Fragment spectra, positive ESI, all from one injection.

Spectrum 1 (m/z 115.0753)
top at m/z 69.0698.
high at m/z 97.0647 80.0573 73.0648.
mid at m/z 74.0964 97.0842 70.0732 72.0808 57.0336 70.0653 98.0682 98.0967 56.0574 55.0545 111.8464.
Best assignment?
Mass differences fit H2O to 97.0647, CH2O2 to 69.0698. By mass alone: 97.0647 C6H9O+, 73.0648 C4H9O+, 70.0653 C4H8N+, 69.0698 C5H9+, 57.0336 C3H5O+, 55.0545 C4H7+. The spectrum may be mixed. tR 10.4 min. CE 40.

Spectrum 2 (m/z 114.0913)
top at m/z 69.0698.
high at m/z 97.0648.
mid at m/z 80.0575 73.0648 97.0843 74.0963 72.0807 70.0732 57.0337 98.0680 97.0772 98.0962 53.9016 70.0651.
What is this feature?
C6H12NO+; most likely C6H11NO as [M+H]+. No structure assigned. tR 10.4 min. CE 40.
Peak assignments: 97.0648: C6H9O+ loss of NH3; 73.0648: C4H9O+ loss of C2H3N; 72.0807: C4H10N+ loss of C2H2O; 70.0651: C4H8N+ loss of C2H4O; 69.0698: C5H9+ loss of CH3NO; 57.0337: C3H5O+ loss of C3H7N

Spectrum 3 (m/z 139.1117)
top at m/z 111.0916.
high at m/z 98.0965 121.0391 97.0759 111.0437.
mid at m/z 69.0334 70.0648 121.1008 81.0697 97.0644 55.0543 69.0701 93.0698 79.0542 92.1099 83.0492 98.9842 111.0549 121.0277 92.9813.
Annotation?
By mass alone: 121.1008 C9H13+, 111.0916 C6H11N2+, 98.0965 C6H12N+, 97.0759 C5H9N2+, 97.0644 C6H9O+, 93.0698 C7H9+, 83.0492 C5H7O+, 81.0697 C6H9+, 79.0542 C6H7+, 70.0648 C4H8N+, 69.0701 C5H9+, 69.0334 C4H5O+, 55.0543 C4H7+. The spectrum may be mixed. tR 10.4 min. CE 40.

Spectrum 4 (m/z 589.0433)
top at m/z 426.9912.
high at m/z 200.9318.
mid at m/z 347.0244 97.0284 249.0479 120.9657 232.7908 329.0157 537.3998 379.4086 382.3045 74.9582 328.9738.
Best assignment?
[M+Na]+ of C15H24N2O17P2; a weak lead is Uridine diphosphate glucose, O=c1nc(O)ccn1C1OC(COP(=O)(O)OP(=O)(O)OC2OC(CO)C(O)C(O)C2O)C(O)C1O or something close to it. Class: Pyrimidine nucleotides. tR 10.4 min. CE 40.
Peak assignments: 426.9912: C9H14N2NaO12P2+ loss of C6H10O5; 97.0284: C5H5O2+
Possible structures for C15H24N2O17P2 [M+Na]+ (probability): Uridine diphosphate glucose, O=c1nc(O)ccn1C1OC(COP(=O)(O)OP(=O)(O)OC2OC(CO)C(O)C(O)C2O)C(O)C1O: 57%; O=c1ccn(C2OC(COP(=O)(O)OP(=O)(O)OC3OC(C(O)CO)C(O)C3O)C(O)C2O)c(=O)[nH]1: 5%; O=CC(O)C(O)C(O)C(CO)OP(=O)(OCC1OC(n2ccc(=O)[nH]c2=O)C(O)C1O)OP(=O)(O)O: 3%; not listed: 35%

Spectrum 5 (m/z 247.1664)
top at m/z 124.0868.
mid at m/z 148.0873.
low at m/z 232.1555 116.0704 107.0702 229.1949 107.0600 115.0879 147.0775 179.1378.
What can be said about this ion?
Tentative composition C12H19N6+. tR 10.4 min. CE 40.
Peak assignments: 148.0873: C8H10N3+ loss of C4H9N3; 124.0868: C6H10N3+ loss of C6H9N3

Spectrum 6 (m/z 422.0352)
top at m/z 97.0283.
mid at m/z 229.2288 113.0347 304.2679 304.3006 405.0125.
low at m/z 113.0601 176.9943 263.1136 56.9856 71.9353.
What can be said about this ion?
[M+NH4]+ of C9H14N2O12P2, probably Uridine 5'-diphosphate, O=c1ccn(C2OC(COP(=O)(O)OP(=O)(O)O)C(O)C2O)c(=O)[nH]1. tR 10.4 min. CE 40.
Peak assignments: 176.9943: C5H6O5P+; 113.0601: C6H9O2+; 113.0347: C4H5N2O2+ from *n1ccc(=O)[nH]c1=O; 97.0283: C5H5O2+
Possible structures for C9H14N2O12P2 [M+NH4]+ (probability): Uridine 5'-diphosphate, O=c1ccn(C2OC(COP(=O)(O)OP(=O)(O)O)C(O)C2O)c(=O)[nH]1: 85%; not listed: 15%

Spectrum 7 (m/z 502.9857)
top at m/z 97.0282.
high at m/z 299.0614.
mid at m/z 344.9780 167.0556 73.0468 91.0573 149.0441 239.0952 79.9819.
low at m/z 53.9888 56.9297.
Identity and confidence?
Likely magnesium adduct ion: MgC18H10N3O11Cl+. tR 10.4 min. CE 40.

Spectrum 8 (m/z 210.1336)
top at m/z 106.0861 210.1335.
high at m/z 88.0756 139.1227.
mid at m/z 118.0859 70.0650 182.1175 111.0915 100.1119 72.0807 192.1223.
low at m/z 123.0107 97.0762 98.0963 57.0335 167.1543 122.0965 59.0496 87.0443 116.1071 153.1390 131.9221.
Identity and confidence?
[M+H]+ of C8H19NO5; probably bis-tris, OCCN(CCO)C(CO)(CO)CO or a near isomer. Class: Organonitrogen compounds. tR 10.4 min. CE 40.
Peak assignments: 210.1335: precursor; 192.1223: C8H18NO4+ loss of H2O; 118.0859: C5H12NO2+ loss of C3H8O3; 106.0861: C4H12NO2+ loss of C4H8O3; 100.1119: C6H14N+ loss of C2H6O5; 98.0963: C6H12N+ loss of C2H8O5; 88.0756: C4H10NO+ loss of C4H10O4; 72.0807: C4H10N+ loss of C4H10O5; 70.0650: C4H8N+ loss of C4H12O5; 57.0335: C3H5O+ loss of C5H15NO4
Possible structures for C8H19NO5 [M+H]+ (probability): bis-tris, OCCN(CCO)C(CO)(CO)CO: 43%; not listed: 57%

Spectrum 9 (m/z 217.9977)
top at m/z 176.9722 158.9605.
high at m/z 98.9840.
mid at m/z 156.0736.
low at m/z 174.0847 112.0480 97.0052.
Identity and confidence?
Ion formula C3H10NO6P2+; adduct and structure open. Another ion of the same compound would help confirm this. tR 10.4 min. CE 40.

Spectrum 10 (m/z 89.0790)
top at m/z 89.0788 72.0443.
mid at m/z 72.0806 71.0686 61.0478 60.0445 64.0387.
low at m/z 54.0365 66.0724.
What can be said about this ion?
Unassigned. The spectrum may be mixed. tR 10.5 min. CE 40.

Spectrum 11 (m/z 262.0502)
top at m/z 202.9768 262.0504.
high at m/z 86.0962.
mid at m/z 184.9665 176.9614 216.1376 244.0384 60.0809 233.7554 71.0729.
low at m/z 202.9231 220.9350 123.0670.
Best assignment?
Mass differences fit C3H9N to 202.9768. By mass alone: 60.0809 C3H10N+. Formula candidates: C10H14Cl2N3O+ 0.45; C9H14ClN3O2P+ 0.26; C6H17NO6PS+ 0.15. tR 10.5 min. CE 40.

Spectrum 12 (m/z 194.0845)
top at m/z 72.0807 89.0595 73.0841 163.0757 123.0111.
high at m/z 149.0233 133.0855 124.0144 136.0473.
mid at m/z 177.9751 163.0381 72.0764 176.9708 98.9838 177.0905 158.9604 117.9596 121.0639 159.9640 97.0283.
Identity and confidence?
Tentative composition C7H16NO3S+. Much of the strong signal is not assigned to this ion. tR 10.5 min. CE 40.

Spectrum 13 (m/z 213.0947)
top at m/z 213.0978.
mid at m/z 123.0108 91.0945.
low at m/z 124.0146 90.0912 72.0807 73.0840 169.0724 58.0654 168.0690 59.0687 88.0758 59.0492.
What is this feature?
By mass alone: 90.0912 C4H12NO+, 88.0758 C4H10NO+, 59.0492 C3H7O+, 58.0654 C3H8N+. The spectrum may be mixed. tR 10.5 min. CE 40.

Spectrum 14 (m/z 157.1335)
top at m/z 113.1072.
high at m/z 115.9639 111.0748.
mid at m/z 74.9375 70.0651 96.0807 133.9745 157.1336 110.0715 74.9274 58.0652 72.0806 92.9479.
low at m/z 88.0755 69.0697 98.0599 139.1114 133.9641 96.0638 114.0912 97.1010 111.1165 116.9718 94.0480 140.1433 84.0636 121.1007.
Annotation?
C8H17N2O+; most likely C8H16N2O as [M+H]+. No structure assigned. The spectrum may be mixed. tR 10.5 min. CE 40.
Peak assignments: 157.1336: precursor; 113.1072: C6H13N2+ loss of C2H4O; 96.0807: C6H10N+ loss of C2H7NO; 88.0755: C4H10NO+ loss of C4H7N; 72.0806: C4H10N+ loss of C4H7NO; 70.0651: C4H8N+ loss of C4H9NO; 69.0697: C5H9+ loss of C3H8N2O; 58.0652: C3H8N+ loss of C5H9NO

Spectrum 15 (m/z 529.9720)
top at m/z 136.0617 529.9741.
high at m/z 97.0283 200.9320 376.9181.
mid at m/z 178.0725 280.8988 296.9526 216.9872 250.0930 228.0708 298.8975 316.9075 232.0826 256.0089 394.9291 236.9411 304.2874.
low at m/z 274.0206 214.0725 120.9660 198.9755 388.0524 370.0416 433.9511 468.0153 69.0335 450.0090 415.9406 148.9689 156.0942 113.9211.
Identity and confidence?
By mass alone: 136.0617 C5H6N5+, 97.0283 C5H5O2+. tR 10.5 min. CE 40.

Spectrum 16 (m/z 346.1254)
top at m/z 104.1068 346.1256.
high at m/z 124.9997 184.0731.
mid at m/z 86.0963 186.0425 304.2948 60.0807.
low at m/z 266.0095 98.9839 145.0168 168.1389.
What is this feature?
C11H25NO9P+; most likely C11H24NO9P as [M+H]+. No structure assigned. Class: Organooxygen compounds. tR 10.5 min. CE 40.
Peak assignments: 346.1256: precursor; 184.0731: C5H15NO4P+ loss of C6H10O5; 124.9997: C2H6O4P+; 104.1068: C5H14NO+; 86.0963: C5H12N+; 60.0807: C3H10N+

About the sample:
Mass spectrometer: Thermo Q Exactive HF-X Orbitrap
Run type: pooled QC
Method: data-dependent MS/MS, positive mode
Run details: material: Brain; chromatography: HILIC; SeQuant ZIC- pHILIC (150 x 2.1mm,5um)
Title: Balancing brain metabolic states during sickness and recovery sleep
Accession: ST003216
